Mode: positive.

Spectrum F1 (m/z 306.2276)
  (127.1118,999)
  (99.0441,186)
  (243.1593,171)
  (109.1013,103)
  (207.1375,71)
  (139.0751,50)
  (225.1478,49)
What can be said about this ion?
Tentative composition C15H32NO5+. Eluted at 251 s.
Annotated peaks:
- 243.1593: C13H23O4+ (loss of C2H9NO)
- 225.1478: C13H21O3+ (loss of C2H11NO2)
- 207.1375: C13H19O2+ (loss of C2H13NO3)
- 139.0751: C8H11O2+
- 127.1118: C8H15O+
- 109.1013: C8H13+
- 99.0441: C5H7O2+

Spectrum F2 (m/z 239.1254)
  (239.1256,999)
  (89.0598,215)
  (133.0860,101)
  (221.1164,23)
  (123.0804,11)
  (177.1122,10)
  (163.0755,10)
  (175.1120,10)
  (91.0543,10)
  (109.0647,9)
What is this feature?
Ion C11H20NaO4+, likely [M+Na]+ of C11H20O4; structure open. Eluted at 252 s.
Annotated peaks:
- 239.1256: C11H20NaO4+ precursor
- 177.1122: C8H17O4+ (loss of C3H3Na)
- 123.0804: C8H11O+
- 109.0647: C7H9O+
- 91.0543: C7H7+
- 89.0598: C4H9O2+

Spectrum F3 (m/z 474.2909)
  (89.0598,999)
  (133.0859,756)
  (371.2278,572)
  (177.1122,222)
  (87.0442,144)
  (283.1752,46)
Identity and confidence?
Ion C20H44NO11+, likely [M+NH4]+ of C20H40O11; structure open. Eluted at 257 s.
Annotated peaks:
- 371.2278: C16H35O9+
- 283.1752: C12H27O7+
- 177.1122: C8H17O4+
- 89.0598: C4H9O2+
- 87.0442: C4H7O2+
Candidates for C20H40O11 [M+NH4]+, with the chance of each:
- O=C(O)CCCOCCOCCOCCOCCOCCOCCOCCOCCO (in silico) (0.07)
- COC(=O)CCOCCOCCOCCOCCOCCOCCOCCOCCO (0.06)
- something else (0.87)

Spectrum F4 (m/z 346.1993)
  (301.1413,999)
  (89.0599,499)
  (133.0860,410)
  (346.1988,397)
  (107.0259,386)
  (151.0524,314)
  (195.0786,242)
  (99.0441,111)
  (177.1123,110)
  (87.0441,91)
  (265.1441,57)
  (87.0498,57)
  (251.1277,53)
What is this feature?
Losses from the precursor: C2H7N to 301.1413. Small ions: 99.0441 C5H7O2+, 89.0599 C4H9O2+, 87.0441 C4H7O2+. Eluted at 260 s.

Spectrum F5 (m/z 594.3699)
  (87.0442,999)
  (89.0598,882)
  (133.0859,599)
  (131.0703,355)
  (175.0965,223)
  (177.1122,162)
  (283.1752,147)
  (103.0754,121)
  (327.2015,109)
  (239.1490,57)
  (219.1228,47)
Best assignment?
Ion C25H56NO14+, likely [M+NH4]+ of C25H52O14; structure open. Eluted at 263 s.
Annotated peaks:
- 327.2015: C14H31O8+
- 283.1752: C12H27O7+
- 239.1490: C10H23O6+
- 219.1228: C10H19O5+
- 177.1122: C8H17O4+
- 175.0965: C8H15O4+
- 131.0703: C6H11O3+
- 103.0754: C5H11O2+
- 89.0598: C4H9O2+
- 87.0442: C4H7O2+

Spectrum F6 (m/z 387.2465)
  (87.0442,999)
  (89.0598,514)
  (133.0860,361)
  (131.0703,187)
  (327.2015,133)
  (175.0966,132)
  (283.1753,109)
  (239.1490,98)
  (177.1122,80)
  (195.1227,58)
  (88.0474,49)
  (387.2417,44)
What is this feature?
Small ions: 131.0703 C6H11O3+, 89.0598 C4H9O2+, 87.0442 C4H7O2+. Eluted at 264 s.

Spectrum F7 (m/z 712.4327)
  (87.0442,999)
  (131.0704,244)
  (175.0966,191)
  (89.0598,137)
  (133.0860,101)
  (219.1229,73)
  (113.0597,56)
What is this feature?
Small ions: 131.0704 C6H11O3+, 113.0597 C6H9O2+, 89.0598 C4H9O2+, 87.0442 C4H7O2+. Eluted at 265 s.

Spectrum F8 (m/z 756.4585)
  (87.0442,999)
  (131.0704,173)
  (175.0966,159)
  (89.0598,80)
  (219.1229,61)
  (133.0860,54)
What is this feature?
Small ions: 131.0704 C6H11O3+, 89.0598 C4H9O2+, 87.0442 C4H7O2+. Candidate ion formulas, none certain: C45H62N3O7+ 0.17. Eluted at 267 s.

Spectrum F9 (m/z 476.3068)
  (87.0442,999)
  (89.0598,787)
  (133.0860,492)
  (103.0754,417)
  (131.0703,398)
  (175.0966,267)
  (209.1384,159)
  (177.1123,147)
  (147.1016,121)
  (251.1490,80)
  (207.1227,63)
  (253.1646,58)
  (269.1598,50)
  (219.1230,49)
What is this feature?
[M+NH4]+ of C20H42O11; best candidate, uncertain: decaethylene glycol, OCCOCCOCCOCCOCCOCCOCCOCCOCCOCCO. Eluted at 270 s.
Annotated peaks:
- 269.1598: C11H25O7+
- 253.1646: C11H25O6+
- 251.1490: C11H23O6+
- 219.1230: C10H19O5+
- 209.1384: C9H21O5+
- 207.1227: C9H19O5+
- 177.1123: C8H17O4+
- 175.0966: C8H15O4+
- 147.1016: C7H15O3+
- 131.0703: C6H11O3+
- 103.0754: C5H11O2+
- 89.0598: C4H9O2+
- 87.0442: C4H7O2+
Candidates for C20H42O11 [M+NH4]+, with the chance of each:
- decaethylene glycol, OCCOCCOCCOCCOCCOCCOCCOCCOCCOCCO (0.68)
- COC(COCCOCCOCCOCCOCCOCCOCCOCCO)OC (0.03)
- something else (0.29)

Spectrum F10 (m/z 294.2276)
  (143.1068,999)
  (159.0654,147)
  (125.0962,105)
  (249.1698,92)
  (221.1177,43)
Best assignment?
Candidate ion formulas, none certain: C14H32NO5+ 0.87. Assuming C14H32NO5+: fragments: 249.1698 C12H25O5+, 159.0654 C7H11O4+, 143.1068 C8H15O2+, 125.0962 C8H13O+. Eluted at 271 s.

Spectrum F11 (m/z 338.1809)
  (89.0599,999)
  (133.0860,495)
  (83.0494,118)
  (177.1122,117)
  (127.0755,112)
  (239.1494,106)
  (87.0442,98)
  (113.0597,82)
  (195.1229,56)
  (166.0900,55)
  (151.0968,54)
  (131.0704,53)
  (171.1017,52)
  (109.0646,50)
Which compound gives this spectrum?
Tentative composition C14H28NO8+. Eluted at 271 s.
Annotated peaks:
- 239.1494: C10H23O6+ (loss of C4H5NO2)
- 195.1229: C8H19O5+
- 177.1122: C8H17O4+
- 171.1017: C9H15O3+
- 151.0968: C6H15O4+
- 131.0704: C6H11O3+
- 127.0755: C7H11O2+
- 113.0597: C6H9O2+
- 109.0646: C7H9O+
- 89.0599: C4H9O2+
- 87.0442: C4H7O2+
- 83.0494: C5H7O+

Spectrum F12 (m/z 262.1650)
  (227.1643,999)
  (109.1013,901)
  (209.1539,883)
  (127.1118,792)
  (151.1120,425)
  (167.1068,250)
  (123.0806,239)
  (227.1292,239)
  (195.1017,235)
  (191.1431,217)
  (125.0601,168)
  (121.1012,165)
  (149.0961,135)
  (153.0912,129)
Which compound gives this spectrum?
Tentative composition C12H24NO5+. This ion alone may not settle the call. Eluted at 274 s.
Annotated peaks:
- 195.1017: C11H15O3+ (loss of CH9NO2)
- 167.1068: C10H15O2+ (loss of C2H9NO3)
- 153.0912: C9H13O2+
- 151.1120: C10H15O+
- 149.0961: C10H13O+
- 127.1118: C8H15O+
- 125.0601: C7H9O2+
- 123.0806: C8H11O+
- 121.1012: C9H13+
- 109.1013: C8H13+

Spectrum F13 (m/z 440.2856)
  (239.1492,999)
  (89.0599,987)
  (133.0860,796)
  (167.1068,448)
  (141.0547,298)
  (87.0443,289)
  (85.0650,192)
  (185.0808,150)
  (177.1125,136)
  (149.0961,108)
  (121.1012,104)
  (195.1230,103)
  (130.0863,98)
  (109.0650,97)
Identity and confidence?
Tentative composition C20H42NO9+. Eluted at 276 s.
Annotated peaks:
- 239.1492: C10H23O6+
- 195.1230: C8H19O5+
- 185.0808: C9H13O4+
- 177.1125: C8H17O4+
- 167.1068: C10H15O2+
- 149.0961: C10H13O+
- 141.0547: C7H9O3+
- 130.0863: C6H12NO2+
- 121.1012: C9H13+
- 109.0650: C7H9O+
- 89.0599: C4H9O2+
- 87.0443: C4H7O2+
- 85.0650: C5H9O+

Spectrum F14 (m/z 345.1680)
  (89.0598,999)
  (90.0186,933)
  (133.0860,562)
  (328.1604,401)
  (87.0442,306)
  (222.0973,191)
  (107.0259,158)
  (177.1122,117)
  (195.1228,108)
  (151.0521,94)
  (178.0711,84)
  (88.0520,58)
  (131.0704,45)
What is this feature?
[M+H]+ of C14H29ClO7; best candidate, uncertain: OCCOCCOCCOCCOCCOCCOCCCl. Eluted at 279 s.
Annotated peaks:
- 195.1228: C8H19O5+
- 177.1122: C8H17O4+
- 151.0521: C6H12ClO2+
- 131.0704: C6H11O3+
- 107.0259: C4H8ClO+
- 89.0598: C4H9O2+
- 87.0442: C4H7O2+
Candidates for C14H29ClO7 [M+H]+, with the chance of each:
- OCCOCCOCCOCCOCCOCCOCCCl (0.57)
- something else (0.43)

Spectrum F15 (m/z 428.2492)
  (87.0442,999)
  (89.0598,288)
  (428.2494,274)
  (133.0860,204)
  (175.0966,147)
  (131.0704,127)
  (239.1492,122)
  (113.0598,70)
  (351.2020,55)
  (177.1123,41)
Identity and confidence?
Tentative composition C18H38NO10+. Eluted at 282 s.
Annotated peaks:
- 428.2494: C18H38NO10+ precursor
- 351.2020: C16H31O8+ (loss of C2H7NO2)
- 239.1492: C10H23O6+
- 177.1123: C8H17O4+
- 175.0966: C8H15O4+
- 131.0704: C6H11O3+
- 113.0598: C6H9O2+
- 89.0598: C4H9O2+
- 87.0442: C4H7O2+

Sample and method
Source given for the study: Ocean Environmental Samples
MS platform: Q Exactive
Method: Q Exactive LC-MS
Data set: 220420 PlumesBlooms EnvMetabOrbi
